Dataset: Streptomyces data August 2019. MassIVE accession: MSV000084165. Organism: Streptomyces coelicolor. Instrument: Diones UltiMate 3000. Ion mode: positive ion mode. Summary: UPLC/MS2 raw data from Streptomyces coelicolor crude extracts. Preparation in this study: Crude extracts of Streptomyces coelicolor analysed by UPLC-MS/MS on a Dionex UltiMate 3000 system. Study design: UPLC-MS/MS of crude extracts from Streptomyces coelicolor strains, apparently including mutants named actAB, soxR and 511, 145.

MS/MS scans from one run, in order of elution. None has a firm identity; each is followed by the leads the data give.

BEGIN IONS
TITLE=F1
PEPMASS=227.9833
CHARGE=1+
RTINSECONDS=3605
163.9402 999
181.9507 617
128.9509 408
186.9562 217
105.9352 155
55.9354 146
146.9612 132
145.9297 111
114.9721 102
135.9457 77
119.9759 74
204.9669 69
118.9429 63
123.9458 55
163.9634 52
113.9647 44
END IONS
Reads as inorganic or metal-containing ion. Confidence 0.80.

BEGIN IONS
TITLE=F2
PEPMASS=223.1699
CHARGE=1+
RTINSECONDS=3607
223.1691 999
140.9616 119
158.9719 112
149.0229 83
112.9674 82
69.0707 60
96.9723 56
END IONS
Composition C14H23O2+; not identified further. A better scan would help confirm this.

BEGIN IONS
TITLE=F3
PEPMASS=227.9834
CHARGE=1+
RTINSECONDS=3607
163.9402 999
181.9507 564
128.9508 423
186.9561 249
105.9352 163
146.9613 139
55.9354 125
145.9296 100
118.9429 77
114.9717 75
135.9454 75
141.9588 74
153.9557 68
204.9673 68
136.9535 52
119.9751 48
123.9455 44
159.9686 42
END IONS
Reads as inorganic or metal-containing ion. Confidence 0.80.

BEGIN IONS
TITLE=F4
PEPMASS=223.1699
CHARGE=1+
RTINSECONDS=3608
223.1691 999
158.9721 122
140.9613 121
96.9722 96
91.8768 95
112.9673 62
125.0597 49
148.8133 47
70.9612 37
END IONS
Composition C14H23O2+; not identified further. A better scan would help confirm this.

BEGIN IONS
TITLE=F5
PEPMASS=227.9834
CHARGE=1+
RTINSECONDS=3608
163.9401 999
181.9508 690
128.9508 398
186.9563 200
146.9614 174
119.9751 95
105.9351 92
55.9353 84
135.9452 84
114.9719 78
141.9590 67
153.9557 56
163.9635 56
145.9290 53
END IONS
Reads as inorganic or metal-containing ion. Confidence 0.80.

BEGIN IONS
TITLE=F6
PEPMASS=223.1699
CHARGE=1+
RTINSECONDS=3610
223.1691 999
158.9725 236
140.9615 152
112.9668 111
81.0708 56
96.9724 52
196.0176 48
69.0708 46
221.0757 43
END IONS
Composition C14H23O2+; not identified further. A better scan would help confirm this.

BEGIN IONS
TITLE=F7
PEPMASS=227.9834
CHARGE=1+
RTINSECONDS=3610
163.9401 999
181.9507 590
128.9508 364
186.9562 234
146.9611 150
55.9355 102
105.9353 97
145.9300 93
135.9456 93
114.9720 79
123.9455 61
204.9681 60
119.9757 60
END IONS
Reads as inorganic or metal-containing ion. Confidence 0.80.

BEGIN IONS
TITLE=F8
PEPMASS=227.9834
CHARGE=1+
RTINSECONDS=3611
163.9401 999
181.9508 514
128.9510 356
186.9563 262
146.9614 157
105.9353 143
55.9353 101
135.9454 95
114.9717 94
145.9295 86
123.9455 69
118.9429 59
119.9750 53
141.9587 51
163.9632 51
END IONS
Reads as inorganic or metal-containing ion. Confidence 0.80.

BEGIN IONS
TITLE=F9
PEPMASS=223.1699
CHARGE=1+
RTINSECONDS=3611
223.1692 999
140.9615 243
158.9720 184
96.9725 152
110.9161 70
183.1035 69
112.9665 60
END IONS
Composition C14H23O2+; not identified further. A better scan would help confirm this.

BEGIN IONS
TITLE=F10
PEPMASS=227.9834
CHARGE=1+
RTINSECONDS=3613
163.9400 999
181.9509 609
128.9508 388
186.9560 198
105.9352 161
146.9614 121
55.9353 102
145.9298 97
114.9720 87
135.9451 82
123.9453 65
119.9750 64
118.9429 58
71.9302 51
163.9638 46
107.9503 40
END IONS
Reads as inorganic or metal-containing ion. Confidence 0.80.

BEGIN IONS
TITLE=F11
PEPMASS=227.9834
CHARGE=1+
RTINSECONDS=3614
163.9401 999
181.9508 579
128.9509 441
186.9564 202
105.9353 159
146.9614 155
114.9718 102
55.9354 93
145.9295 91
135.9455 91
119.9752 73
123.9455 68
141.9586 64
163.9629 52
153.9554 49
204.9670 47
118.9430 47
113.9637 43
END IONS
Reads as inorganic or metal-containing ion. Confidence 0.80.

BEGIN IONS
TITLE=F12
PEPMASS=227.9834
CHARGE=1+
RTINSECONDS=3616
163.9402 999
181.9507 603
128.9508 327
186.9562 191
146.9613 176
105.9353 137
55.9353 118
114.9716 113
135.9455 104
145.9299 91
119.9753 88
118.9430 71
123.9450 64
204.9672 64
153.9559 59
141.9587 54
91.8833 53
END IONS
Reads as inorganic or metal-containing ion. Confidence 0.80.

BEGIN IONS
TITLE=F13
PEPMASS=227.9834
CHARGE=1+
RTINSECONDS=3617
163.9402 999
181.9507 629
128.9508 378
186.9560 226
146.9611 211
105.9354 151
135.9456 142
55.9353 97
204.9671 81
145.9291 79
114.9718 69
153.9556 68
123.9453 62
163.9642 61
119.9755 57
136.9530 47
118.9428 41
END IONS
Reads as inorganic or metal-containing ion. Confidence 0.80.

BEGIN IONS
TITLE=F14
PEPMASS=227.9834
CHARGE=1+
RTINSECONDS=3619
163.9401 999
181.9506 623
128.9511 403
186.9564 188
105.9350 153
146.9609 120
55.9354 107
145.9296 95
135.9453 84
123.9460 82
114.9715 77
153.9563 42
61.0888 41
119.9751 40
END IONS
Reads as inorganic or metal-containing ion. Confidence 0.80.

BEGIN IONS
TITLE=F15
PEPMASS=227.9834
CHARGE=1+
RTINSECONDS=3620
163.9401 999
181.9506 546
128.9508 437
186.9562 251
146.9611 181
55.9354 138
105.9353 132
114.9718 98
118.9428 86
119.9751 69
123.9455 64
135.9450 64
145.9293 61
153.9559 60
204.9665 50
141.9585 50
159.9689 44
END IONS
Reads as inorganic or metal-containing ion. Confidence 0.80.

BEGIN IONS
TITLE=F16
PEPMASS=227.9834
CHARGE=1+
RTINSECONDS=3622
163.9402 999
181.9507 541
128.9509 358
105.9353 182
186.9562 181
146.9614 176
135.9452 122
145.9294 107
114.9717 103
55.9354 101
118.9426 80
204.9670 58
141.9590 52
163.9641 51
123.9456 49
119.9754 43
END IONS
Reads as inorganic or metal-containing ion. Confidence 0.80.

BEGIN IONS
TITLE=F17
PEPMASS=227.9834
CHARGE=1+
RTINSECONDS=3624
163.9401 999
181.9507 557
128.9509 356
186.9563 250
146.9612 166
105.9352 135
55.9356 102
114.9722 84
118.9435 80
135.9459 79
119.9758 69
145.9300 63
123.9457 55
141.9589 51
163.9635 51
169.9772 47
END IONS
Reads as inorganic or metal-containing ion. Confidence 0.80.

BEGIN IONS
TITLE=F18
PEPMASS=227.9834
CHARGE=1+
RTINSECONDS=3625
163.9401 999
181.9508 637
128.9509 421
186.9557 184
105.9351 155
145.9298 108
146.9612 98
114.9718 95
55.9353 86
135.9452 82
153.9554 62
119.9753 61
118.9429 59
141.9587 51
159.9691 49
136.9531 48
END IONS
Reads as inorganic or metal-containing ion. Confidence 0.80.

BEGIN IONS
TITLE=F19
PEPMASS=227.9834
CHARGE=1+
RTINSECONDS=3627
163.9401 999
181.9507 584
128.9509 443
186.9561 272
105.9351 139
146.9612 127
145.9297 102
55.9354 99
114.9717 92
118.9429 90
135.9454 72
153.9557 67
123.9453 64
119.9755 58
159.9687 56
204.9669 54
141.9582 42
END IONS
Reads as inorganic or metal-containing ion. Confidence 0.80.

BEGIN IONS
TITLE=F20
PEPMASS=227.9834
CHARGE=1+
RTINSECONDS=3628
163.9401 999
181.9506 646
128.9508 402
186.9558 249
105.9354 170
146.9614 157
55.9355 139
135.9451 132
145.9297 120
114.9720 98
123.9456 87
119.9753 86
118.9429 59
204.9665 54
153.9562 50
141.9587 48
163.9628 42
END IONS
Reads as inorganic or metal-containing ion. Confidence 0.80.

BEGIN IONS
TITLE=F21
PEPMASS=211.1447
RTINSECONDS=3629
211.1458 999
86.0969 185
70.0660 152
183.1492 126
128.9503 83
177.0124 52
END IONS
[M+H]+ of C11H18N2O2; a weak lead is Cyclo(proline-leucine), CC(C)CC1NC(=O)C2CCCN2C1=O or something close to it. Confidence 0.52.
Possible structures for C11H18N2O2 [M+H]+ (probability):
- Cyclo(proline-leucine), CC(C)CC1NC(=O)C2CCCN2C1=O, p=48%
- something else, p=52%

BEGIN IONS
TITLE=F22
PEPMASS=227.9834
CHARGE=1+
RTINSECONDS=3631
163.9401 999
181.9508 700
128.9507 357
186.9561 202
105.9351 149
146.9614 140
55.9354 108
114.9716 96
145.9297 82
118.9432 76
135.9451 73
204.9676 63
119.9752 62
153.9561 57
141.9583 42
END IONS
Reads as inorganic or metal-containing ion. Confidence 0.80.

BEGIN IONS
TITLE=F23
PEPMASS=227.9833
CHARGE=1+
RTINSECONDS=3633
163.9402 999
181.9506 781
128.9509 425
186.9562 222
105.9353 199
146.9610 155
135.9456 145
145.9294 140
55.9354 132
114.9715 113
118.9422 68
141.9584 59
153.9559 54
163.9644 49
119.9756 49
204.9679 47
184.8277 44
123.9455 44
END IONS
Reads as inorganic or metal-containing ion. Confidence 0.80.

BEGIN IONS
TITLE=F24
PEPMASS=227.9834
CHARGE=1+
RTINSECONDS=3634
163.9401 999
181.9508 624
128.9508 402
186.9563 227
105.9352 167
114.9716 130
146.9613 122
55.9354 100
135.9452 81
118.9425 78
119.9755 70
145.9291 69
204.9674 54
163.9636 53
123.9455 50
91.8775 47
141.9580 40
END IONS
Reads as inorganic or metal-containing ion. Confidence 0.80.

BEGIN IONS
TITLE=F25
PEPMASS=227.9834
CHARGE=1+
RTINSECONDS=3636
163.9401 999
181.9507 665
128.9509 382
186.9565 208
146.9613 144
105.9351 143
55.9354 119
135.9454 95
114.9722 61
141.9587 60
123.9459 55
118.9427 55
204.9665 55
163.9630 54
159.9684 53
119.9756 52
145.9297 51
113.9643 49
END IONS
Reads as inorganic or metal-containing ion. Confidence 0.80.
